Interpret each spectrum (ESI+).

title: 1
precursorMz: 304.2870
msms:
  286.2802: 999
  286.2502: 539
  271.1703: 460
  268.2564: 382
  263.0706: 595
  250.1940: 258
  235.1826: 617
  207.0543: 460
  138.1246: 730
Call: Tentative composition C17H38NO3+. This scan alone may not settle the call. Retention 304 s.

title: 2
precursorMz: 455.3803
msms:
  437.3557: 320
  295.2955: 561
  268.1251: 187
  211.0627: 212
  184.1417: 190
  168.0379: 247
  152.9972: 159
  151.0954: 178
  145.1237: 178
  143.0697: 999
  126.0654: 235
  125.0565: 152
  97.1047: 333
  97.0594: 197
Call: No annotation. Retention 510 s.

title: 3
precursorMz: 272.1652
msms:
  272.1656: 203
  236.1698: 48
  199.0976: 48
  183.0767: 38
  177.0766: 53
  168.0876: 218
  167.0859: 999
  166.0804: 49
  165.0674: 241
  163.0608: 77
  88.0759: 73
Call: Composition C17H22NO2+; not identified further. Likely class: Benzene and substituted derivatives. This scan alone may not settle the call. Confidence 0.96. Retention 232 s.
Peak assignments: m/z 88.0759 C4H10NO+; m/z 167.0859 C13H11+; m/z 272.1656 C17H22NO2+ (precursor)

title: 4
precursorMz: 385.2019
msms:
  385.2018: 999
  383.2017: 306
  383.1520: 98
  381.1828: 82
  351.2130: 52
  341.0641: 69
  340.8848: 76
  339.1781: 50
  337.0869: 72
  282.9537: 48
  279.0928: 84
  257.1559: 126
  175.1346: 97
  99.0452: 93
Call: Neutral losses: H2S to 351.2130. By mass alone: 99.0452 C5H7O2+. Retention 227 s.

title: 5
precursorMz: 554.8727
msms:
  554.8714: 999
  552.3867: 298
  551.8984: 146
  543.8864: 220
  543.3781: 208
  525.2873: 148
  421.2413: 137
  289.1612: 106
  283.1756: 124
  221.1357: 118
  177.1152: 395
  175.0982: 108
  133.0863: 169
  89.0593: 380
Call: By mass alone: 89.0593 C4H9O2+. Retention 486 s.

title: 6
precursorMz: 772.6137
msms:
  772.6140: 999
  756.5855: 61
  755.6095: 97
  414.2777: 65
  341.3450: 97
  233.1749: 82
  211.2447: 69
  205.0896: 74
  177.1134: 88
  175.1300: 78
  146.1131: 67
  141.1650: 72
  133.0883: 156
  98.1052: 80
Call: Unassigned. Retention 494 s.

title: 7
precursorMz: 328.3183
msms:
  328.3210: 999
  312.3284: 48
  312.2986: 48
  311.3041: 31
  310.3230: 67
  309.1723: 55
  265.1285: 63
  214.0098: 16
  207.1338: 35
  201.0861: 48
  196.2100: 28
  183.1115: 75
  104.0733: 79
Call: Tentative composition C20H42NO2+. This scan alone may not settle the call. Retention 368 s.

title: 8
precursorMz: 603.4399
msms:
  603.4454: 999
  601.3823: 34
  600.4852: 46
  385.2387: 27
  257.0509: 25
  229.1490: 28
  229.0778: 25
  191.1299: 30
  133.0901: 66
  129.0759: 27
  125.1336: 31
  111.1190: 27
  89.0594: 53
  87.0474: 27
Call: Tentative composition C31H64NaO9+. Another ion of the same compound would help confirm this. Retention 449 s.

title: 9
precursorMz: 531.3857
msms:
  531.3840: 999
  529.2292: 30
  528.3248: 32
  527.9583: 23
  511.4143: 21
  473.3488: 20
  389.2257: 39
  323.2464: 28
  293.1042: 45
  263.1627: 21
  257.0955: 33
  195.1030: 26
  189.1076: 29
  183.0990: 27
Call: Tentative composition C27H56NaO8+. Another ion of the same compound would help confirm this. Retention 415 s.

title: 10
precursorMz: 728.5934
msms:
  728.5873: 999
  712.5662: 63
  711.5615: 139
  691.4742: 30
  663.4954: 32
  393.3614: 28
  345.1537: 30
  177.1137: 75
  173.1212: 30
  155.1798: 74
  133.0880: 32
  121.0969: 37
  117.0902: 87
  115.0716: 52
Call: Tentative composition C38H82NO11+. This scan alone may not settle the call. Retention 496 s.

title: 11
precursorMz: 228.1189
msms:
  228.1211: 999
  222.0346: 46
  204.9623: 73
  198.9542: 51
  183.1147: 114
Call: Tentative composition C9H19NNaO4+. Another ion of the same compound would help confirm this. Retention 80 s.

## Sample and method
Sample origin: Homo sapiens
Mass spectrometer: maXis
Preparation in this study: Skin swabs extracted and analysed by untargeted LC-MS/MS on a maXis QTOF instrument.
Sample: clinical group: healthy; material: skin swab
Project: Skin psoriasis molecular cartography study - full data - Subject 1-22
